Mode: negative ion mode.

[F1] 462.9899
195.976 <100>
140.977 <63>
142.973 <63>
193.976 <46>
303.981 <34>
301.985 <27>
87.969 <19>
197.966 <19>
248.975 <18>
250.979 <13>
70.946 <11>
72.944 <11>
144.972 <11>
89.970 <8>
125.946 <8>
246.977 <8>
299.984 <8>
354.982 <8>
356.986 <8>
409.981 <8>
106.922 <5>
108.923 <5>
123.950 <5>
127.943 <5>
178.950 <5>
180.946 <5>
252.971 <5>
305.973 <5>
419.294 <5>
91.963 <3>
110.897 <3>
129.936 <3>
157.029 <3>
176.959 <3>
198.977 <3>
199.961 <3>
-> Likely inorganic or metal-containing ion. tR 3.5 min.

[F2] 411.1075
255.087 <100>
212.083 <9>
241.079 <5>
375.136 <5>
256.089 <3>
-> Likely Riboflavin, Cc1cc2nc3c(=O)[nH]c(=O)nc-3n(CC(O)C(O)C(O)CO)c2cc1C (C17H20N4O6, [M+Cl]-). tR 3.5 min.
Structure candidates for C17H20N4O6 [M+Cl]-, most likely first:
  Riboflavin, Cc1cc2nc3c(=O)[nH]c(=O)nc-3n(CC(O)C(O)C(O)CO)c2cc1C (0.75)
  Cc1cc2nc(-c3nnco3)c(=O)n(CC(O)C(O)C(O)CO)c2cc1C (0.07)
  Cc1cc(CC(O)C(O)C(O)CO)c2nc3[nH]c(=O)[nH]c(=O)c3nc2c1C (0.05)
  Cc1cc2nc3[nH]c(=O)n(CC(O)C(O)C(O)CO)c(=O)c3nc2cc1C (0.05)
  Cc1cccc2c1nc1c(=O)n(C)c(=O)nc-1n2CC(O)C(O)C(O)CO (0.04)
  not listed (0.04)

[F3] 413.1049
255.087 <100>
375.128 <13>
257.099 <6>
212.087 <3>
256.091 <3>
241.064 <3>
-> Tentatively Riboflavin, Cc1cc2nc3c(=O)[nH]c(=O)nc-3n(CC(O)C(O)C(O)CO)c2cc1C (C17H20N4O6, [M+Cl]-). The selected precursor is its M+2 isotope peak. tR 3.5 min.

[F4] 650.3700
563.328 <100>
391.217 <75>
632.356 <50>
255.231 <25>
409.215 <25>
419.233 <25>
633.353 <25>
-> Ion formula probably C31H57NO11P-. A better scan would help confirm this. tR 3.5 min.

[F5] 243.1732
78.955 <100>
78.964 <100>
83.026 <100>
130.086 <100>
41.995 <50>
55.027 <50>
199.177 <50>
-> Ion formula probably C12H23N2O3-. A better scan would help confirm this. Some main peaks are unassigned, so the spectrum may be mixed. tR 3.6 min.

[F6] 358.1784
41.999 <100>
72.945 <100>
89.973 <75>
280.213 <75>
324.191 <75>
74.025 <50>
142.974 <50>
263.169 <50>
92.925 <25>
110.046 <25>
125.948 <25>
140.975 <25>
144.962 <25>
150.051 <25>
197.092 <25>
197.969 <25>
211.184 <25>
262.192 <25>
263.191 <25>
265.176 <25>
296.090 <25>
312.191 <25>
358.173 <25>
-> Losses from the precursor: H2S to 324.191. By mass alone: 74.025 C2H4NO2-. Often a marker: 74.025 (glycinate); isomers are possible. tR 3.6 min.

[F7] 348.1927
130.086 <100> "C6H12NO2-"
312.094 <30>
87.059 <24>
103.056 <24> "C8H7-"
180.057 <24> "C11H6N3-"
216.136 <24> "C9H18N3O3-"
217.097 <24> "C12H13N2O2-"
75.009 <12> "C2H3O3-"
97.038 <12>
135.023 <12>
136.036 <12>
165.043 <12>
207.053 <12>
222.059 <12>
88.040 <6> "C3H6NO2-"
94.923 <6>
96.954 <6>
131.051 <6> "C9H7O-"
146.062 <6> "C9H8NO-"
178.039 <6>
190.037 <6>
241.051 <6>
242.116 <6>
292.066 <6>
293.063 <6>
-> Ion formula probably C18H26N3O4-. A better scan would help confirm this. tR 3.6 min.
Structure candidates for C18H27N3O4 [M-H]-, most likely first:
  Ala-Phe-Leu, CC(C)CC(NC(=O)C(Cc1ccccc1)NC(=O)C(C)N)C(=O)O (0.22)
  Ala-Phe-Ile, CCC(C)C(NC(=O)C(Cc1ccccc1)NC(=O)C(C)N)C(=O)O (0.05)
  not listed (0.73)

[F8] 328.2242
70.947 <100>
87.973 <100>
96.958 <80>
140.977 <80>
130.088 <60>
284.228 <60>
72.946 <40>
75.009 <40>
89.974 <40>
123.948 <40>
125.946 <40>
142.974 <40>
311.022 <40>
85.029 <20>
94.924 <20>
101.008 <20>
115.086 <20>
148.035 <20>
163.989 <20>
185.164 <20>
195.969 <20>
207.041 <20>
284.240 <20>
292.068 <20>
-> Composition C16H30N3O4-; not identified further. A better scan would help confirm this. Some main peaks are unassigned, so the spectrum may be mixed. The spectrum may be mixed. tR 3.6 min.

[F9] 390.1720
360.146 <100>
226.085 <67>
308.144 <67> "C15H22N3O2S- (loss of CH6O4)"
101.006 <33> "C4H5OS-"
125.940 <33>
130.086 <33> "C6H12NO2-"
141.067 <33> "C6H9N2O2-"
193.976 <33> "C4H4NO6S-"
286.160 <33> "C13H24N3O2S-"
328.150 <33> "C14H22N3O6- (loss of C2H6S)"
-> Ion formula probably C16H28N3O6S-. Another ion of the same compound would help confirm this. The spectrum may be mixed. tR 3.6 min.

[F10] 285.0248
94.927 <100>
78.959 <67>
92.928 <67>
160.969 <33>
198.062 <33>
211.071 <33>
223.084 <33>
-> Likely inorganic or metal-containing ion. tR 3.6 min.

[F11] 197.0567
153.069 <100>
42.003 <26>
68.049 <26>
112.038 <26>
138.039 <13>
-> Ion C8H9N2O4-, likely [M-H]- of C8H10N2O4; structure open. tR 3.7 min.

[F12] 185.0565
74.022 <100>
42.000 <50> "CNO-"
57.035 <50> "C3H5O-"
84.044 <50> "C4H6NO-"
56.014 <25> "C2H2NO-"
99.998 <25>
123.058 <25>
-> Ion C7H9N2O4-, likely [M-H]- of C7H10N2O4; structure open. tR 3.7 min.

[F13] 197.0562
153.067 <100> "C7H9N2O2- (loss of CO2)"
42.002 <27>
138.049 <27>
52.020 <13> "C3H2N-"
109.039 <13>
116.071 <13>
162.830 <13>
162.841 <13>
-> Ion C8H9N2O4-, likely [M-H]- of C8H10N2O4; structure open. A better scan would help confirm this. tR 3.7 min.

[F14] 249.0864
144.043 <100>
128.051 <25> "C9H6N-"
119.050 <13> "C8H7O-"
72.945 <10>
118.064 <10>
131.038 <10>
146.065 <10>
58.033 <8>
135.048 <8>
163.035 <8>
70.948 <5>
74.027 <5>
92.049 <5> "C6H6N- (*c1ccccc1N)"
134.040 <5>
107.045 <3>
116.048 <3>
117.031 <3>
171.070 <3>
181.048 <3>
190.047 <3>
-> Likely 2-acetamido-4-(2-aminophenyl)-4-oxobutanoic acid, CC(=O)NC(CC(=O)c1ccccc1N)C(=O)O (C12H14N2O4, [M-H]-). A better scan would help confirm this. tR 3.7 min.
Structure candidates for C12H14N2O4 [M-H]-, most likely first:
  2-acetamido-4-(2-aminophenyl)-4-oxobutanoic acid, CC(=O)NC(CC(=O)c1ccccc1N)C(=O)O (0.76)
  not listed (0.24)

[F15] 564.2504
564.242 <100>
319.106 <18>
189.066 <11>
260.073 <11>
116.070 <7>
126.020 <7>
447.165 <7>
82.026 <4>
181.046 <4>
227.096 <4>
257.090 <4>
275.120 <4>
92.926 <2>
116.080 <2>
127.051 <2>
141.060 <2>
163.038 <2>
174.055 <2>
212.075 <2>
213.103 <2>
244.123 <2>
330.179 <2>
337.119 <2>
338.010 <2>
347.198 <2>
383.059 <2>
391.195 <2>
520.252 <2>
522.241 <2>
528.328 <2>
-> Losses from the precursor: C2H2O to 522.241. By mass alone: 126.020 C5H4NO3-. tR 3.7 min.

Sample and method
Source: Homo sapiens
Acquired on: ABI Sciex 6600 TripleTOF
Preparation in this study: Cells washed with PBS, extracted with cold methanol/acetonitrile (1:1), dried, redissolved in acetonitrile/water; HILIC (BEH Amide) with ammonium acetate/hydroxide and acetonitrile gradient; AB Sciex 6600 TripleTOF, positive and negative modes.
Material: Cultured cells
Genotype: circLARP2 knockout
Strain: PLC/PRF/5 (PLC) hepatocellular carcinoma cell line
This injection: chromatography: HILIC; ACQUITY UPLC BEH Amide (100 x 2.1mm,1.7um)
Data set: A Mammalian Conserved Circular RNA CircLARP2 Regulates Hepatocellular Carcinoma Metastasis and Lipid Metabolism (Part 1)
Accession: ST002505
